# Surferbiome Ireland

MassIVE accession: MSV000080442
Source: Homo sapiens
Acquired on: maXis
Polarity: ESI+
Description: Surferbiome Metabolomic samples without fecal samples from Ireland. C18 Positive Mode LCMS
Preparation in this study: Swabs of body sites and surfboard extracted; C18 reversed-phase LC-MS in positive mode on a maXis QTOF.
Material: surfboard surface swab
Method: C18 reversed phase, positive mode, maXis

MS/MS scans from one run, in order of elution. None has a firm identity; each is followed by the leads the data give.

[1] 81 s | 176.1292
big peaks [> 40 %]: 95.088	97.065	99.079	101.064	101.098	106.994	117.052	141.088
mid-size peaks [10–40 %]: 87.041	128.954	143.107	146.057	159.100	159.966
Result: Ion formula probably C8H18NO3+. Much of the strong signal is not assigned to this ion.

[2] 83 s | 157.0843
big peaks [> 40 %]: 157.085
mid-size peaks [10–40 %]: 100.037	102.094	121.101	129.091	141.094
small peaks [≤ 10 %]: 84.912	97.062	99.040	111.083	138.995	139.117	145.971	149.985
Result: Ion formula probably C6H14NaO3+. This scan alone may not settle the call.

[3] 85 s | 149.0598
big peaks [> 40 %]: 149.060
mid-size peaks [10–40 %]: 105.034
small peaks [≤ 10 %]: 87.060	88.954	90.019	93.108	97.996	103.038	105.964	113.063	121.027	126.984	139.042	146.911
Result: Likely formula C9H8O2 ([M+H]+, ion C9H9O2+).

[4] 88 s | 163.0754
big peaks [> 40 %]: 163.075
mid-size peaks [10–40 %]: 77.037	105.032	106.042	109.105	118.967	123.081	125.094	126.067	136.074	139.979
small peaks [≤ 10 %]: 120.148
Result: Ion formula probably C10H11O2+. May be an in-source fragment.

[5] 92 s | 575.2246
big peaks [> 40 %]: 261.110 [C13H18NaO4+]	337.103 [C18H18NaO5+]	365.135 [C20H22NaO5+]
mid-size peaks [10–40 %]: 338.110	364.964	366.137	369.112 [C22H18NaO4+]
small peaks [≤ 10 %]: 168.035	259.094 [C13H16NaO4+]	300.692	371.135 [C17H23O9+]	478.096	541.996	553.015
Result: Likely formula C31H36O9 ([M+Na]+, ion C31H36NaO9+). Confidence 0.74.

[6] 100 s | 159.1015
big peaks [> 40 %]: 141.092 [C8H13O2+ (H2O lost)]
mid-size peaks [10–40 %]: 97.065 [C6H9O+ (C2H6O2 lost)]	98.069	101.058	113.097	141.964	143.107	159.101 [C8H15O3+ (precursor)]
small peaks [≤ 10 %]: 95.084	113.059	113.965	123.086	131.973	147.063
Result: Likely formula C8H14O3 ([M+H]+, ion C8H15O3+). Confidence 0.88.

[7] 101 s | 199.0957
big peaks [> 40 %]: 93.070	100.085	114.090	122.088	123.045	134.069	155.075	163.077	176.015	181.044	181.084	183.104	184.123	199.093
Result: Losses from the precursor: H2O to 181.084. By mass alone: 93.070 C7H9+.

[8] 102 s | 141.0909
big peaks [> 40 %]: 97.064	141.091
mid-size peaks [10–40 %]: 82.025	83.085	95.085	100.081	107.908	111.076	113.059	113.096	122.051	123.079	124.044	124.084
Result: The ion is C8H13O2+.

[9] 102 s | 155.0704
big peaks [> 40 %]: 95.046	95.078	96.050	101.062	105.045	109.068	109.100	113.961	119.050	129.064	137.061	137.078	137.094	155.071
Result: Ion formula probably C8H11O3+. Much of the strong signal is not assigned to this ion.

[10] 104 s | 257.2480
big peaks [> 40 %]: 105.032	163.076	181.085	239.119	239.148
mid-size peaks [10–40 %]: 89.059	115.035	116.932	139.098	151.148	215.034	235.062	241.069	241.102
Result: By mass alone: 89.059 C4H9O2+.

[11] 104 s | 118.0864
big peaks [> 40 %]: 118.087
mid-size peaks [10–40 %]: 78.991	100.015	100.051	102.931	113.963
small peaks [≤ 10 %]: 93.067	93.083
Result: Ion formula probably C5H12NO2+.

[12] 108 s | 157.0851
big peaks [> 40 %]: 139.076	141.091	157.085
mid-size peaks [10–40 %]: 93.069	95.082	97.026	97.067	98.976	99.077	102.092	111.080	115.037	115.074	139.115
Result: Ion formula probably C8H13O3+. Another ion of the same compound would help confirm this.

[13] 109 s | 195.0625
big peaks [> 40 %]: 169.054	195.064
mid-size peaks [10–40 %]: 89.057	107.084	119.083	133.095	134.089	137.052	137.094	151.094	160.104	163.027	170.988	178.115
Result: Ion formula probably C8H12NaO4+. Another ion of the same compound would help confirm this. Much of the strong signal is not assigned to this ion.

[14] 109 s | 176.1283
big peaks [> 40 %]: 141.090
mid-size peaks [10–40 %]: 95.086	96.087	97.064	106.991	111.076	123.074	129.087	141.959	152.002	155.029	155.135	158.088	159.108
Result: Ion formula probably C8H18NO3+. Much of the strong signal is not assigned to this ion.

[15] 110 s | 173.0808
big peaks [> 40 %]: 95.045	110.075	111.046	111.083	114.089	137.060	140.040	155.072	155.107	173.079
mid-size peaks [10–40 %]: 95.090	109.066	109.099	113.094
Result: Likely formula C8H12O4 ([M+H]+, ion C8H13O4+). Much of the strong signal is not assigned to this ion.

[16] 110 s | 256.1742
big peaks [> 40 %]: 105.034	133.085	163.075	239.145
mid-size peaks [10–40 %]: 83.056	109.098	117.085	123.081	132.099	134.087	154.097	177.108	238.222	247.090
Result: By mass alone: 123.081 C8H11O+.

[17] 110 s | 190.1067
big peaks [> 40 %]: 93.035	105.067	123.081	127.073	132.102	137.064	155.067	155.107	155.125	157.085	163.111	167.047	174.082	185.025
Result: Not annotated.

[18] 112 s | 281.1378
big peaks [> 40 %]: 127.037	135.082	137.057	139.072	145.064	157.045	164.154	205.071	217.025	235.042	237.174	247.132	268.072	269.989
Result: No annotation.

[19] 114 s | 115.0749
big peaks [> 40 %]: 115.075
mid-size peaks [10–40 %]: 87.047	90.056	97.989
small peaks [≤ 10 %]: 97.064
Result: The ion is C6H11O2+. This scan alone may not settle the call.

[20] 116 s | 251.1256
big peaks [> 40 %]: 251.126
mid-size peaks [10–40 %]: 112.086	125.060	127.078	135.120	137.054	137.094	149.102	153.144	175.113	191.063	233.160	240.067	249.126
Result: Ion formula probably C12H20NaO4+. This scan alone may not settle the call. Much of the strong signal is not assigned to this ion.

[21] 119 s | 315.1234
big peaks [> 40 %]: 149.060 [C9H9O2+]
mid-size peaks [10–40 %]: 105.034 [C7H5O+]	150.062
small peaks [≤ 10 %]: 88.902	106.036	110.052	144.832	151.065	159.068	175.096	216.153	281.100	281.163	313.162
Result: Likely formula C18H18O5 ([M+H]+, ion C18H19O5+). This scan alone may not settle the call. Confidence 0.78.
Possible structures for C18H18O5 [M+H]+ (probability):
- Diethylene glycol dibenzoate, O=C(OCCOCCOC(=O)c1ccccc1)c1ccccc1, p=0.24
- not listed, p=0.76

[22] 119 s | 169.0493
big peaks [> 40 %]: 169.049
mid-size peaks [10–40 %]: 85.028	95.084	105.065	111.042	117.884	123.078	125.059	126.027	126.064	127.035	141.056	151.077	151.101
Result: Ion formula probably C8H9O4+.

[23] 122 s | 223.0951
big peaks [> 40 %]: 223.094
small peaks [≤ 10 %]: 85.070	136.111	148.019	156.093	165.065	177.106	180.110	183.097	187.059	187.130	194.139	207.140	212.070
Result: Ion formula probably C10H16NaO4+. This scan alone may not settle the call.

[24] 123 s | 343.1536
big peaks [> 40 %]: 163.075 [C10H11O2+]
mid-size peaks [10–40 %]: 105.034 [C7H5O+]	132.100
small peaks [≤ 10 %]: 115.035	118.033	127.080	136.926	155.108	181.050 [C9H9O4+]	192.144	203.041	245.198	273.006	327.205
Result: [M+H]+ of C20H22O5; best candidate, uncertain: Di(propylene glycol) dibenzoate, CC(COCC(C)OC(=O)c1ccccc1)OC(=O)c1ccccc1. Confidence 0.54.
Possible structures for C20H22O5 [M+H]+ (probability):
- Di(propylene glycol) dibenzoate, CC(COCC(C)OC(=O)c1ccccc1)OC(=O)c1ccccc1, p=0.54
- 2-(2-benzoyloxypropoxy)propyl benzoate, CC(COC(=O)c1ccccc1)OCC(C)OC(=O)c1ccccc1, p=0.08
- 3-(3-benzoyloxypropoxy)propyl benzoate, O=C(OCCCOCCCOC(=O)c1ccccc1)c1ccccc1, p=0.06
- not listed, p=0.32

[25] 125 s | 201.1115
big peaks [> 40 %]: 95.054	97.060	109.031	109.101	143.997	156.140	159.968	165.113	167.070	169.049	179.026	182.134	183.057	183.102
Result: The ion is C10H17O4+. This scan alone may not settle the call. Much of the strong signal is not assigned to this ion.

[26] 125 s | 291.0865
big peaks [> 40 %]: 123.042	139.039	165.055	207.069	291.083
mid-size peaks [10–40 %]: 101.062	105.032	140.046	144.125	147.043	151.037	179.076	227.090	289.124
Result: By mass alone: 139.039 C7H7O3+.

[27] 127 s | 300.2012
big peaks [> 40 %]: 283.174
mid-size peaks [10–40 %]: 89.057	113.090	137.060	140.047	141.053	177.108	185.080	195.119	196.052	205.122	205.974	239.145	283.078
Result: Ion formula probably C12H30NO7+. This scan alone may not settle the call. Much of the strong signal is not assigned to this ion.

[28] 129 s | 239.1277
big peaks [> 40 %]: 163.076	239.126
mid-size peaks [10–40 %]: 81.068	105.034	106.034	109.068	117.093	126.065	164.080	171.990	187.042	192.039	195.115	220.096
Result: Likely formula C13H18O4 ([M+H]+, ion C13H19O4+). Much of the strong signal is not assigned to this ion.

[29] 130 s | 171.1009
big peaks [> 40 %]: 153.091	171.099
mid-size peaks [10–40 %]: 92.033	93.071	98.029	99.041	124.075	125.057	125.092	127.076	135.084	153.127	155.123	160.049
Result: Losses from the precursor: H2O to 153.091. By mass alone: 127.076 C7H11O2+.
